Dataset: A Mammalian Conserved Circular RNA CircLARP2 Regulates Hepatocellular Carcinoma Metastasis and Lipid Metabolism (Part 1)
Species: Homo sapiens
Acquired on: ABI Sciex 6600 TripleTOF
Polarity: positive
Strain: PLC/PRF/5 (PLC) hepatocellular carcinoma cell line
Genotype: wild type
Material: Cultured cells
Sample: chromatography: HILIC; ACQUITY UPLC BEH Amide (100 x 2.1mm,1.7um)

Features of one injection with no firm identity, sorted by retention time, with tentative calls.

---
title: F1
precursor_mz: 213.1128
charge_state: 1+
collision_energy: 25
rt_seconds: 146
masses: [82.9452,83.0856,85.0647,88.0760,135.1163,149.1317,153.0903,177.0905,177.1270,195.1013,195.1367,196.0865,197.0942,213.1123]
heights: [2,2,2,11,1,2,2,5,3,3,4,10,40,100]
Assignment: Ion C12H13N4+, likely [M+H]+ of C12H12N4; structure open. Estimated probability 0.86.
Possible structures for C12H12N4 [M+H]+ (probability): carbazole-3,6,9-triamine, Nc1ccc2c(c1)c1cc(N)ccc1n2N, p=0.13; carbazole-2,7,9-triamine, Nc1ccc2c3ccc(N)cc3n(N)c2c1, p=0.10; 5,10-dihydrophenazine-2,8-diamine, Nc1ccc2c(c1)Nc1cc(N)ccc1N2, p=0.05; biphenylene-2,3,6,7-tetramine, Nc1cc2c(cc1N)-c1cc(N)c(N)cc1-2, p=0.05; none of these, p=0.67
Assigned peaks: 196.0865 = C12H10N3+; 197.0942 = C12H11N3+•; 213.1123 = C12H13N4+ (precursor)

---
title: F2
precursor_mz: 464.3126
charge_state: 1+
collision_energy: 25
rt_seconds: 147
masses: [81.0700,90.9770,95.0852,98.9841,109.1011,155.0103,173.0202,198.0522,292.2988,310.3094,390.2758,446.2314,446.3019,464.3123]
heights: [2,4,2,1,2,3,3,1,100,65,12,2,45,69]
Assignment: The ion is C23H47NO6P+.

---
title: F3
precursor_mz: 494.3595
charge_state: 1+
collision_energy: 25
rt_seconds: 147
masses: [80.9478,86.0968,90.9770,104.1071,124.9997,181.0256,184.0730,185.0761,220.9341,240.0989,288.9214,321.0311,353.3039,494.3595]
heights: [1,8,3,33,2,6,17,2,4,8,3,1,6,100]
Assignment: Ion C25H53NO6P+, likely [M+H]+ of C25H52NO6P; structure open. Likely class: Glycerophospholipids. Estimated probability 0.94.
Assigned peaks: 86.0968 = C5H12N+; 104.1071 = C5H14NO+; 124.9997 = C2H6O4P+; 181.0256 = C5H10O5P+; 184.0730 = C5H15NO4P+; 240.0989 = C8H19NO5P+; 494.3595 = C25H53NO6P+ (precursor)

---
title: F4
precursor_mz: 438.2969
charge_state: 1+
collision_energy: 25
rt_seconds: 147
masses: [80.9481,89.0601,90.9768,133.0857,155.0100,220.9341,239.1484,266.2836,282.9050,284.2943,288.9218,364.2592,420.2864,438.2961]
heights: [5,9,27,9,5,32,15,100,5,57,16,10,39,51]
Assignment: Probably LPE O-16:1, C21H44NO6P, as [M+H]+. Estimated probability 0.88.
Assigned peaks: 155.0100 = C3H8O5P+; 266.2836 = C18H36N+; 284.2943 = C18H38NO+; 420.2864 = C21H43NO5P+; 438.2961 = C21H45NO6P+ (precursor)

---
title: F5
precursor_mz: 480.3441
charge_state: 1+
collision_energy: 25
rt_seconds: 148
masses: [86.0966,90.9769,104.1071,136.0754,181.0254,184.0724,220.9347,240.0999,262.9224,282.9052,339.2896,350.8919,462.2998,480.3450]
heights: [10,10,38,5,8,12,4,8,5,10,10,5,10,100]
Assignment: Probably LPC O-16:1, C24H50NO6P, as [M+H]+. Estimated probability 0.74.
Assigned peaks: 86.0966 = C5H12N+; 104.1071 = C5H14NO+; 136.0754 = C8H10NO+; 181.0254 = C5H10O5P+; 184.0724 = C5H15NO4P+; 240.0999 = C8H19NO5P+; 339.2896 = C21H39O3+; 480.3450 = C24H51NO6P+ (precursor)

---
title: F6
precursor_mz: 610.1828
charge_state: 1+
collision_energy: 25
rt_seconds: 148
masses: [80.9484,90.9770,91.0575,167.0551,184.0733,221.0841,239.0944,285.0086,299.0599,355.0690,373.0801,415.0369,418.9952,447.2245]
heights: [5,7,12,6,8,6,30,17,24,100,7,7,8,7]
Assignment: Likely siloxane background ion. Estimated probability 0.95.

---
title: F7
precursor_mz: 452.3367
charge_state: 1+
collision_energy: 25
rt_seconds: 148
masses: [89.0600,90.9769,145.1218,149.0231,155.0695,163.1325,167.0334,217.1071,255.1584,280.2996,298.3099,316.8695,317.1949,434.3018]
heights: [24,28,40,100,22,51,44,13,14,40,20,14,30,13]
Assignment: The ion is C26H46NO5+. This scan alone may not settle the call. Estimated probability 0.95.
Assigned peaks: 145.1218 = C8H17O2+; 149.0231 = C8H5O3+; 155.0695 = C8H11O3+; 163.1325 = C8H19O3+; 167.0334 = C8H7O4+; 217.1071 = C10H17O5+; 255.1584 = C14H23O4+; 280.2996 = C19H38N+; 298.3099 = C19H40NO+; 434.3018 = C26H42O5+•

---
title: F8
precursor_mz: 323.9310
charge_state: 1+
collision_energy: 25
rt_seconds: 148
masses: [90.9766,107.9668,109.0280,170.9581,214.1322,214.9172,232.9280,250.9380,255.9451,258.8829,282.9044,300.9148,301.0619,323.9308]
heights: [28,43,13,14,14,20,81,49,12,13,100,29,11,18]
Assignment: Likely inorganic or metal-containing ion. Estimated probability 0.80.

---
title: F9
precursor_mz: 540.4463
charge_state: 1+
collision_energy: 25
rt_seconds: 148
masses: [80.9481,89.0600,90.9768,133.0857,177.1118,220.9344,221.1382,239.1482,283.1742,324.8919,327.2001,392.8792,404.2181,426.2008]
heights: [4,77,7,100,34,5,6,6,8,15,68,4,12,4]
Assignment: [M+NH4]+ of C28H58O8; a weak lead is CCCCCCCCCCCCCCOCCOCCOCCOCCOCCOCCOCCO or something close to it. Estimated probability 0.58.
Possible structures for C28H58O8 [M+NH4]+ (probability): CCCCCCCCCCCCCCOCCOCCOCCOCCOCCOCCOCCO, p=0.58; none of these, p=0.42
Assigned peaks: 239.1482 = C10H23O6+

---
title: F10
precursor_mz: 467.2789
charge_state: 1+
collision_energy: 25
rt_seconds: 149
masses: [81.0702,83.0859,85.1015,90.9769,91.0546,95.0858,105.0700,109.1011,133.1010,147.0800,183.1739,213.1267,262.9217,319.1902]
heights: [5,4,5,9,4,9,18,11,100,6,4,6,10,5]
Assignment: Fragments with one fitting formula: 147.0800 C10H11O+, 133.1010 C10H13+, 109.1011 C8H13+, 105.0700 C8H9+, 95.0858 C7H11+, 85.1015 C6H13+. Ranked ion formulas (unconfirmed): C29H39O5+ 0.38; C30H35N4O+ 0.26. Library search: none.

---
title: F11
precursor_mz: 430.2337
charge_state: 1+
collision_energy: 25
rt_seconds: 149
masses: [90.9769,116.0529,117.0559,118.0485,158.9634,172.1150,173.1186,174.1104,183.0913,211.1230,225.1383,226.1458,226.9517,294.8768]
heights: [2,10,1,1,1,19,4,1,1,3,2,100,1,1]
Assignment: Ranked ion formulas (unconfirmed): C24H36N3S2+ 0.42. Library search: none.

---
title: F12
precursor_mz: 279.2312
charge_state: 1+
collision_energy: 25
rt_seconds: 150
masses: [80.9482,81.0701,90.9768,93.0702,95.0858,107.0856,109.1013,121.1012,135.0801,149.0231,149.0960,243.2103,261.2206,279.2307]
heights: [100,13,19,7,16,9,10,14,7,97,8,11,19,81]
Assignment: The ion is C18H31O2+. The spectrum may be mixed.

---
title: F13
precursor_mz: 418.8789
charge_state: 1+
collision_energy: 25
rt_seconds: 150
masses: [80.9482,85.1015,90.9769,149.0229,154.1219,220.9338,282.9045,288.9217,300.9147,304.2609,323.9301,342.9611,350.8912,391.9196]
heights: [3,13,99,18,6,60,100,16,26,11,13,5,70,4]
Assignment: Likely inorganic or metal-containing ion. Estimated probability 0.80.

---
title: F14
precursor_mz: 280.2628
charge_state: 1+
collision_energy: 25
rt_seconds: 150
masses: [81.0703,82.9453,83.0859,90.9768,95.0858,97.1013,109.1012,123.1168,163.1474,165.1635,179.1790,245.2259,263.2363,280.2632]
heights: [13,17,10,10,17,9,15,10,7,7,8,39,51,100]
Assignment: A weak lead: FA 18:2 amide, C18H33NO, [M+H]+. Estimated probability 0.61.
Assigned peaks: 81.0703 = C6H9+; 83.0859 = C6H11+; 95.0858 = C7H11+; 97.1013 = C7H13+; 109.1012 = C8H13+; 123.1168 = C9H15+; 163.1474 = C12H19+; 165.1635 = C12H21+; 179.1790 = C13H23+; 245.2259 = C18H29+; 263.2363 = C18H31O+; 280.2632 = C18H34NO+ (precursor)

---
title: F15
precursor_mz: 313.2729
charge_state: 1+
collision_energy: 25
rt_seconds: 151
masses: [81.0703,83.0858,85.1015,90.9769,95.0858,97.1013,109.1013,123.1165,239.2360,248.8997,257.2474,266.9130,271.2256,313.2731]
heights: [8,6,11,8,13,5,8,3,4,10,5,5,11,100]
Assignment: Probably MG 16:0, C19H38O4, as [M+H-H2O]+. Estimated probability 0.71.
Assigned peaks: 81.0703 = C6H9+; 83.0858 = C6H11+; 85.1015 = C6H13+; 95.0858 = C7H11+; 97.1013 = C7H13+; 109.1013 = C8H13+; 123.1165 = C9H15+; 257.2474 = C16H33O2+; 313.2731 = C19H37O3+ (precursor)
